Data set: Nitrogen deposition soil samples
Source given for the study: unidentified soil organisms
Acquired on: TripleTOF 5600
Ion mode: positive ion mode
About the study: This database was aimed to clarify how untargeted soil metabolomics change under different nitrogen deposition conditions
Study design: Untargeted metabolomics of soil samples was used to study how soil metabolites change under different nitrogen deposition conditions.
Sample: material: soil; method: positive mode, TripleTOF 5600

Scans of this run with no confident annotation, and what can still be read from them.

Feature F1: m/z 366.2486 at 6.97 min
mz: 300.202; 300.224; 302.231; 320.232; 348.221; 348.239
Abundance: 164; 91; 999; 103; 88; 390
Mass differences fit H2O to 348.239, CH2O2 + H2O to 302.231. Tentative formulas, best first: C17H36NO7+ (score 0.89, explains 55%). The first would be C17H35NO7 as [M+H]+. If C17H36NO7+: fragments: 348.239 C17H34NO6+, 302.231 C16H32NO4+.

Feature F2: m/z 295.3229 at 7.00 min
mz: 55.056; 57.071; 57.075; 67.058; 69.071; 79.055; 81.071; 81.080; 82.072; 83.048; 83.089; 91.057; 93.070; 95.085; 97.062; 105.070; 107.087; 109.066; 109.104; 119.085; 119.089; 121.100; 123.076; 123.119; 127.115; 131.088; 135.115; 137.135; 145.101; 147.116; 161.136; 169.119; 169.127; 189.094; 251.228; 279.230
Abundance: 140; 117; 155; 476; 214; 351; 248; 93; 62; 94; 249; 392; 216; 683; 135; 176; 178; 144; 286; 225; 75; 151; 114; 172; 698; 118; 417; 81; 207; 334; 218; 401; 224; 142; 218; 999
By mass alone: 95.085 C7H11+, 93.070 C7H9+, 81.071 C6H9+, 79.055 C6H7+, 69.071 C5H9+, 57.071 C4H9+.

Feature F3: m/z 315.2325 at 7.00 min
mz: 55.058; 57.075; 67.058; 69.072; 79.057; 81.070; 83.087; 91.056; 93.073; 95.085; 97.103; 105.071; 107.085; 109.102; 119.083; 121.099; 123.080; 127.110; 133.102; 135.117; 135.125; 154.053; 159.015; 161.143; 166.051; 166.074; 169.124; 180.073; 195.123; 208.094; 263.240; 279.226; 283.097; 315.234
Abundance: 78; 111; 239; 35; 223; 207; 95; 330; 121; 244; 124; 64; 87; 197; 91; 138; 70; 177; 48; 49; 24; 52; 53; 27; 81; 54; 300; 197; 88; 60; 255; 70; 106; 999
By mass alone: 133.102 C10H13+, 109.102 C8H13+, 105.071 C8H9+, 95.085 C7H11+, 83.087 C6H11+, 81.070 C6H9+.

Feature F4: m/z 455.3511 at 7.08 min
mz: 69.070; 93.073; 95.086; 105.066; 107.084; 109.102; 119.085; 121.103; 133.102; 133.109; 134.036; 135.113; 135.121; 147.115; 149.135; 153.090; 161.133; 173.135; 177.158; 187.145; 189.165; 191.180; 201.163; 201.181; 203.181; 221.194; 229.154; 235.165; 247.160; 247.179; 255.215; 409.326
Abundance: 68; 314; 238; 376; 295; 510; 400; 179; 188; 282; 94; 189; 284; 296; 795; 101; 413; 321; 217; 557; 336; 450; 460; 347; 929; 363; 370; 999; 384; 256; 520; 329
By mass alone: 161.133 C12H17+, 133.102 C10H13+, 109.102 C8H13+, 105.066 C3H9N2O2+, 95.086 C7H11+, 69.070 C5H9+.

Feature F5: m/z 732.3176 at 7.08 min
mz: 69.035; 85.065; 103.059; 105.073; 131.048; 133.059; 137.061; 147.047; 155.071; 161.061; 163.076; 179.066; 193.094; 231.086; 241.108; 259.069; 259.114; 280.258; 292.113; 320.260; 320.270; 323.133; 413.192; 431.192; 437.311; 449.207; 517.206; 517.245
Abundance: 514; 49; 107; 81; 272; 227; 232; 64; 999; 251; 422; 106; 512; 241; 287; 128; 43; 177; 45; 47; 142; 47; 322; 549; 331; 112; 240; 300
By mass alone: 69.035 C4H5O+. Tentative formulas, best first: C44H46NO9+ (score 0.25, explains 89%).

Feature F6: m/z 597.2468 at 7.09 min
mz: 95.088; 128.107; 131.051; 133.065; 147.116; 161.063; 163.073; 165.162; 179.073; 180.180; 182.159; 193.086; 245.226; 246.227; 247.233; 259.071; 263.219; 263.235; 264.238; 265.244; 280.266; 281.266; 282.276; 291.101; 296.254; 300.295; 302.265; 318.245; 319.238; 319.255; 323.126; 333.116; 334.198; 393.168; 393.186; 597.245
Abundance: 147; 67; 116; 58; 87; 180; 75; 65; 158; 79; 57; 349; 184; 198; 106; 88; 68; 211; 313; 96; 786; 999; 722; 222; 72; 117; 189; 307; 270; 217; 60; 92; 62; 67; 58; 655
The ion is C31H42KO9+. This ion alone may not settle the call. Some main peaks are unassigned, so the spectrum may be mixed.

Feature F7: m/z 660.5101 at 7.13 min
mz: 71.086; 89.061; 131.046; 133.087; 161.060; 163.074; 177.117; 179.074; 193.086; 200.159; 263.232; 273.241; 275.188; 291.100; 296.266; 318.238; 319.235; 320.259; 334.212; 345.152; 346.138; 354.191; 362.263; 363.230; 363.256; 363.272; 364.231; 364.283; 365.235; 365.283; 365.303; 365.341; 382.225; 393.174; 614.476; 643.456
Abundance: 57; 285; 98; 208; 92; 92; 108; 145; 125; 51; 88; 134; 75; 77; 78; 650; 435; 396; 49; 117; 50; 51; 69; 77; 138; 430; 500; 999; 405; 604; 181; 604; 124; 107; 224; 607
By mass alone: 133.087 C6H13O3+, 71.086 C5H11+.

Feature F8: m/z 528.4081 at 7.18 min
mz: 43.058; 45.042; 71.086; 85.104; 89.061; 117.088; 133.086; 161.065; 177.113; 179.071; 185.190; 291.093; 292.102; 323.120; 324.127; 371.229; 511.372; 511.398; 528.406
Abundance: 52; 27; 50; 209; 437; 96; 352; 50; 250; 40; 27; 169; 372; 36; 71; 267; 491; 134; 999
By mass alone: 89.061 C4H9O2+, 71.086 C5H11+.

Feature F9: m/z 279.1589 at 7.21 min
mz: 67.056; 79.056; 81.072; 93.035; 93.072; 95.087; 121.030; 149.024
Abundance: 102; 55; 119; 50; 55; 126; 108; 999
Tentative composition C16H23O4+. This spectrum alone may not be enough to confirm it.
Possible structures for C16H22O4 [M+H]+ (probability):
- Dibutyl phthalate, CCCCOC(=O)c1ccccc1C(=O)OCCCC, p=0.30
- Diisobutyl phthalate, CC(C)COC(=O)c1ccccc1C(=O)OCC(C)C, p=0.05
- Dibutyl terephthalate, CCCCOC(=O)c1ccc(C(=O)OCCCC)cc1, p=0.03
- other, p=0.62
Peak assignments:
- 149.024: C8H5O3+
- 95.087: C7H11+
- 93.035: C6H5O+

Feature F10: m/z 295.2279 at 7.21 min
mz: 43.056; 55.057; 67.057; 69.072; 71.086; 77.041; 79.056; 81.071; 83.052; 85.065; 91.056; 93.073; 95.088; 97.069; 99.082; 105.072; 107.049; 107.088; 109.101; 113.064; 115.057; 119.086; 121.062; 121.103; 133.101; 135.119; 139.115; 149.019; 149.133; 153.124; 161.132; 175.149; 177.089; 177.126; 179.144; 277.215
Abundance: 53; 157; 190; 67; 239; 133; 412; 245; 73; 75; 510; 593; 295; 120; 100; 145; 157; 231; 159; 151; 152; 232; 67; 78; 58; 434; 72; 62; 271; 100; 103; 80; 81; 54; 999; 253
C18H31O3+; most likely C18H30O3 as [M+H]+. No structure assigned.
Peak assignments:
- 277.215: C18H29O2+ (H2O lost)
- 179.144: C12H19O+
- 175.149: C13H19+
- 161.132: C12H17+
- 149.133: C11H17+
- 133.101: C10H13+
- 119.086: C9H11+
- 109.101: C8H13+
- 107.049: C7H7O+
- 91.056: C7H7+
- 85.065: C5H9O+
- 81.071: C6H9+
- 79.056: C6H7+
- 71.086: C5H11+

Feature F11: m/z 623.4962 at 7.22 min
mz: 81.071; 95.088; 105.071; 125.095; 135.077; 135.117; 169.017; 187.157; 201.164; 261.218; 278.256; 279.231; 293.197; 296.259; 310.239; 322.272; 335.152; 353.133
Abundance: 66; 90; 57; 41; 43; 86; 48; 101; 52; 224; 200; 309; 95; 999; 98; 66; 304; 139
By mass alone: 135.117 C10H15+, 105.071 C8H9+, 81.071 C6H9+.

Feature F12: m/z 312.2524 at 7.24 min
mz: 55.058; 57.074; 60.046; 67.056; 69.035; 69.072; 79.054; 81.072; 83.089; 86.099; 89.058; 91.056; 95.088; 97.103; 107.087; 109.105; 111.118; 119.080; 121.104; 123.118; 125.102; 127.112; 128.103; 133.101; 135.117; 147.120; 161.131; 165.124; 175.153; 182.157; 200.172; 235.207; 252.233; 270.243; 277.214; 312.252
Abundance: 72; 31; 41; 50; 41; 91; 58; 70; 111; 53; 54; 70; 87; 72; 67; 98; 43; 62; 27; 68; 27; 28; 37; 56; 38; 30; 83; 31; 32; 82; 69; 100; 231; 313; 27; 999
The ion is C18H34NO3+. This scan alone may not settle the call.

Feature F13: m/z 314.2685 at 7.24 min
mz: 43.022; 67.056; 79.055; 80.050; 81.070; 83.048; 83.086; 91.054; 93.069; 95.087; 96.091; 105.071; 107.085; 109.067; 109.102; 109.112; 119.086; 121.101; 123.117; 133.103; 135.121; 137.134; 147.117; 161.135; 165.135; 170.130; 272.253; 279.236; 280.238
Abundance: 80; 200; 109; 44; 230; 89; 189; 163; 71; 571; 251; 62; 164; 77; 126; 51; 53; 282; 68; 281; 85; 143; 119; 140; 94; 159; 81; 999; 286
C18H36NO3+; most likely C18H32O3 as [M+NH4]+. No structure assigned.
Peak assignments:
- 147.117: C11H15+
- 137.134: C10H17+
- 123.117: C9H15+
- 121.101: C9H13+
- 119.086: C9H11+
- 109.102: C8H13+
- 107.085: C8H11+
- 105.071: C8H9+
- 95.087: C7H11+
- 91.054: C7H7+
- 83.086: C6H11+
- 81.070: C6H9+
- 79.055: C6H7+

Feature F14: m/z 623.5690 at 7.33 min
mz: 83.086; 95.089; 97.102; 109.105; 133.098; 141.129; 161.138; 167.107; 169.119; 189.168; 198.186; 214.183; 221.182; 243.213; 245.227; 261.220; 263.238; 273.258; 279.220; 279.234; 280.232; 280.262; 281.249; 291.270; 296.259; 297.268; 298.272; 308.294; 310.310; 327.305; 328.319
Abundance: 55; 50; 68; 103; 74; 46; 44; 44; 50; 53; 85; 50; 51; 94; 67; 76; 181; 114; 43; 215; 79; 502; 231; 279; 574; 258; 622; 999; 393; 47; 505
By mass alone: 97.102 C7H13+, 83.086 C6H11+.

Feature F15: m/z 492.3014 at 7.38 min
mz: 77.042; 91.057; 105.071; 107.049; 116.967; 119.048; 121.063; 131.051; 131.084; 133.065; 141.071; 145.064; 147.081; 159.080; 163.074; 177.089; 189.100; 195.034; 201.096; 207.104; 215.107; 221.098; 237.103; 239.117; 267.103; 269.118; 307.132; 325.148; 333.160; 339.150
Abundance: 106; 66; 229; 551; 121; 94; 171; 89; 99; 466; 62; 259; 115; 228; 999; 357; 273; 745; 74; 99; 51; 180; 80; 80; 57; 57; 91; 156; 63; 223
By mass alone: 141.071 C11H9+, 105.071 C8H9+.
